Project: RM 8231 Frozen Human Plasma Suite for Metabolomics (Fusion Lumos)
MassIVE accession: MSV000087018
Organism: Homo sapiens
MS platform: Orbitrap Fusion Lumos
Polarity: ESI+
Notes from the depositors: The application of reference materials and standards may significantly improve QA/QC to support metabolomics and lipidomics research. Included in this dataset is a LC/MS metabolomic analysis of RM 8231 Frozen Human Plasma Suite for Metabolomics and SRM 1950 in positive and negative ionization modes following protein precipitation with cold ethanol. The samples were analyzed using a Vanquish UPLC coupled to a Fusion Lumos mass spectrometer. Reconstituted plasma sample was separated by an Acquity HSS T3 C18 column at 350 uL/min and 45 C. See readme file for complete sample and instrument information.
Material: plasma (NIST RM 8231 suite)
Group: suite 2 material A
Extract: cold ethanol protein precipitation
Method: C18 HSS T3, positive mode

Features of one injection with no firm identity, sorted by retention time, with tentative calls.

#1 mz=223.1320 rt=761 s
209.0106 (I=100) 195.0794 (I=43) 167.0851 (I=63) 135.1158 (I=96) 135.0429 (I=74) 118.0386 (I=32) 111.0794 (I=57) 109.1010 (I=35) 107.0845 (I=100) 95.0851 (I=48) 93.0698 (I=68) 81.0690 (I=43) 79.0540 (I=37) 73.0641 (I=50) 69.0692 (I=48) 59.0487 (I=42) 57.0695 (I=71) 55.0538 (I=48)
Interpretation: Likely formula C13H18O3 ([M+H]+, ion C13H19O3+). Estimated probability 0.81.
Annotated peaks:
  135.1158 = C10H15+
  135.0429 = C8H7O2+
  111.0794 = C7H11O+
  109.1010 = C8H13+
  107.0845 = C8H11+
  95.0851 = C7H11+
  93.0698 = C7H9+
  81.0690 = C6H9+
  79.0540 = C6H7+
  73.0641 = C4H9O+
  69.0692 = C5H9+
  59.0487 = C3H7O+
  57.0695 = C4H9+
  55.0538 = C4H7+

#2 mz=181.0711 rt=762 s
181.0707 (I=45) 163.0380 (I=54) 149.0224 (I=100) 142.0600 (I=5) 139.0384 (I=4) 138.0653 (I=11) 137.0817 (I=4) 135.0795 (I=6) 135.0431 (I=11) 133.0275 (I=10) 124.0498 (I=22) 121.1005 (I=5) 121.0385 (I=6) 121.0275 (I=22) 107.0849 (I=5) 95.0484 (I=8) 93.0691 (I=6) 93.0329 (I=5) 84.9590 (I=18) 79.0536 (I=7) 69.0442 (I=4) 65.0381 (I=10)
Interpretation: Likely formula C7H8N4O2 ([M+H]+, ion C7H9N4O2+).

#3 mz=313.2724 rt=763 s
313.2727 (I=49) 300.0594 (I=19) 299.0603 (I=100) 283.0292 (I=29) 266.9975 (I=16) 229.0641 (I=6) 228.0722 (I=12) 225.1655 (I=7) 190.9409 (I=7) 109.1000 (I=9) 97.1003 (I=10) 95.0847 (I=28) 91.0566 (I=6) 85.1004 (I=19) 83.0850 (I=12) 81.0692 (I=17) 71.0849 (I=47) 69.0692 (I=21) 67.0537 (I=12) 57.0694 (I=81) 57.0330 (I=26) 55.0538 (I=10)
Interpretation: Ion formula C19H37O3+; adduct and structure open. Likely class: Glycerolipids. Estimated probability 1.00.
Annotated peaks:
  313.2727 = precursor
  109.1000 = C8H13+
  97.1003 = C7H13+
  95.0847 = C7H11+
  85.1004 = C6H13+
  83.0850 = C6H11+
  81.0692 = C6H9+
  71.0849 = C5H11+
  69.0692 = C5H9+
  67.0537 = C5H7+
  57.0694 = C4H9+
  57.0330 = C3H5O+
  55.0538 = C4H7+

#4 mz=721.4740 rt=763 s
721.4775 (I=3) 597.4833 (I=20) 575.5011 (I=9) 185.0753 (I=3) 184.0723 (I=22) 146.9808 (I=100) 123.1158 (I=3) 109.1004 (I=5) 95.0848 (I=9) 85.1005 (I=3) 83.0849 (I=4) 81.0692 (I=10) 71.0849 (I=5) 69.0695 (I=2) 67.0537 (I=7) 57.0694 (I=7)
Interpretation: Tentative composition C39H71NaO8P+. Another ion of the same compound would help confirm this. Estimated probability 0.90.
Annotated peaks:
  721.4775 = precursor
  575.5011 = C37H67O4+
  184.0723 = C9H12O4+•
  146.9808 = C2H5NaO4P+
  109.1004 = C8H13+
  95.0848 = C7H11+
  81.0692 = C6H9+
  71.0849 = C5H11+
  67.0537 = C5H7+
  57.0694 = C4H9+

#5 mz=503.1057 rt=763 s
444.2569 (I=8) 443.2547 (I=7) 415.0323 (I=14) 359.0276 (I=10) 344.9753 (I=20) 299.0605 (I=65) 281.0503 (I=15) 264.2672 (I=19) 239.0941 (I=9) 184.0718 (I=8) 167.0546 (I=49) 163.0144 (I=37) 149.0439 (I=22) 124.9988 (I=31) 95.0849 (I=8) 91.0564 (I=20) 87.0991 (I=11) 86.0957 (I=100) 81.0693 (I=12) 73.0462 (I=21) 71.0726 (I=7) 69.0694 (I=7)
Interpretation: Low-mass fragments fit 95.0849 C7H11+, 86.0957 C5H12N+, 81.0693 C6H9+, 69.0694 C5H9+.

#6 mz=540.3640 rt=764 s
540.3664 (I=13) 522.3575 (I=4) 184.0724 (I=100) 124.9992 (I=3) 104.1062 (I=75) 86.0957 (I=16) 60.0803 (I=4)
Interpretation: Likely formula C26H54NO8P ([M+H]+, ion C26H55NO8P+). Likely class: Glycerophospholipids. Estimated probability 0.94.
Annotated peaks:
  540.3664 = precursor
  184.0724 = C5H15NO4P+
  104.1062 = C5H14NO+
  86.0957 = C5H12N+
  60.0803 = C3H10N+

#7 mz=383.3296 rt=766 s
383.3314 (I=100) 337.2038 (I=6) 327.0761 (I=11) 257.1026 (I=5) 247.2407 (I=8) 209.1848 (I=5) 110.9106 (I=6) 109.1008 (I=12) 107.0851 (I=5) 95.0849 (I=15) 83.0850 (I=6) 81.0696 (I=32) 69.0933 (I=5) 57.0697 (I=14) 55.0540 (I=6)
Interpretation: Formula candidates: C27H43O+ 0.81. Assuming C27H43O+: assigned ions: 247.2407 C18H31+, 109.1008 C8H13+, 107.0851 C8H11+, 95.0849 C7H11+, 83.0850 C6H11+, 81.0696 C6H9+, 57.0697 C4H9+, 55.0540 C4H7+.

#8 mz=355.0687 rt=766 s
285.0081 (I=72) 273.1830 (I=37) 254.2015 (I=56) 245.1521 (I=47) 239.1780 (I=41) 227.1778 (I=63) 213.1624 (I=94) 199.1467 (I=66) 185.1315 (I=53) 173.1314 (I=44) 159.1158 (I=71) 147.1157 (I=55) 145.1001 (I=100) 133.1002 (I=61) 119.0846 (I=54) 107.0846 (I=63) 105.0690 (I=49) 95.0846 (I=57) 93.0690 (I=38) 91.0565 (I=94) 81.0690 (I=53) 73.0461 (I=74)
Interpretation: Reads as siloxane background ion. A better scan would help confirm this. Estimated probability 0.93.
